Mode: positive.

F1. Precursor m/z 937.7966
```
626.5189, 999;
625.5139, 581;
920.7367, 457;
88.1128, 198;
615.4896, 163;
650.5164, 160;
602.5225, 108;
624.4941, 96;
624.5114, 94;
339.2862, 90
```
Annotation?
Tentative composition C60H106NO6+. What was isolated is the M+1 isotope of that ion. Retention time: 9.8 min.

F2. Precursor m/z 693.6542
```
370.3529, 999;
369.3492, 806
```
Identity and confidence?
Tentative composition C48H85O2+. Retention time: 10.9 min.

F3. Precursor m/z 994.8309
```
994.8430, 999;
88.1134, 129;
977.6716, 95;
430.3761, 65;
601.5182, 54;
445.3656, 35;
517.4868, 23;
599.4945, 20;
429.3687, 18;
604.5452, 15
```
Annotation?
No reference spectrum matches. No formula scored well. Retention time: 10.2 min.

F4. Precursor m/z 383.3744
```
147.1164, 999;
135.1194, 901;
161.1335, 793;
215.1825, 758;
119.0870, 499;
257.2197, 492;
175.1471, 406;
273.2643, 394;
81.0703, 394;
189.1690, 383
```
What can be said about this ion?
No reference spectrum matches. No formula scored well. Low-mass fragments fit 147.1164 C11H15+, 81.0703 C6H9+. Retention time: 10.9 min.

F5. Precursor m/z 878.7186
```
878.7086, 999;
533.4531, 130 [C34H61O4+];
621.4866, 110 [C41H65O4+];
559.4673, 63 [C36H63O4+];
818.5517, 51;
861.6956, 51 [C56H93O6+ (loss of NH3)];
605.5057, 47;
623.5052, 45 [C41H67O4+];
575.5024, 38 [C37H67O4+];
337.2670, 38
```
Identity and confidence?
Tentative composition C56H96NO6+. Likely class: Glycerolipids. Retention time: 9.8 min.

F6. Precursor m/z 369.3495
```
369.3506, 999 [C27H45+ precursor];
161.1321, 134 [C12H17+];
147.1159, 106 [C11H15+];
135.1181, 71;
175.1474, 60 [C13H19+ (loss of C14H26)];
95.0862, 54 [C7H11+];
81.0703, 44 [C6H9+];
133.1025, 43;
149.1313, 43 [C11H17+];
203.1830, 41
```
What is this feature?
[M+H-2H2O]+ of C27H48O2; a weak lead is 5beta-cholestane-3alpha,7alpha-diol, CC(C)CCCC(C)C1CCC2C3C(O)CC4CC(O)CCC4(C)C3CCC12C or something close to it. Retention time: 10.5 min.
Structure candidates for C27H48O2 [M+H-2H2O]+, most likely first: 5-beta-cholestan-3-beta,6-beta-diol, CC(C)CCCC(C)C1CCC2C3CC(O)C4CC(O)CCC4(C)C3CCC12C 13%; CC(C)CCCC(C)C1CCC2C3CCC4CC(O)CC(O)C4(C)C3CCC12C 6%; 5beta-cholestane-3alpha,7alpha-diol, CC(C)CCCC(C)C1CCC2C3C(O)CC4CC(O)CCC4(C)C3CCC12C 5%; 5alpha-Hydroxycholesterol, CC(C)CCCC(C)C1CCC2C3CCC4(O)CC(O)CCC4(C)C3CCC12C 5%; none of these 71%

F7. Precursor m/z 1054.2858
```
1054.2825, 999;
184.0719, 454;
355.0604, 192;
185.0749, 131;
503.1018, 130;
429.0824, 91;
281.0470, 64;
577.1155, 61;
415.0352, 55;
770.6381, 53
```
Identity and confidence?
Reads as siloxane background ion. A better scan would help confirm this. Retention time: 10.0 min.

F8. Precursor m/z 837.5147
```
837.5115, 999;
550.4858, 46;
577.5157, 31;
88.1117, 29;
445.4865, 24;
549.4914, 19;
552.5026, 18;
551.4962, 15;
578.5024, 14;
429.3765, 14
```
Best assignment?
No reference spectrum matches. No formula scored well. Low-mass fragments fit 88.1117 C5H14N+. Retention time: 9.9 min.

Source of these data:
Sample origin: Homo sapiens
Sample metadata: material: plasma; clinical group: control
Study: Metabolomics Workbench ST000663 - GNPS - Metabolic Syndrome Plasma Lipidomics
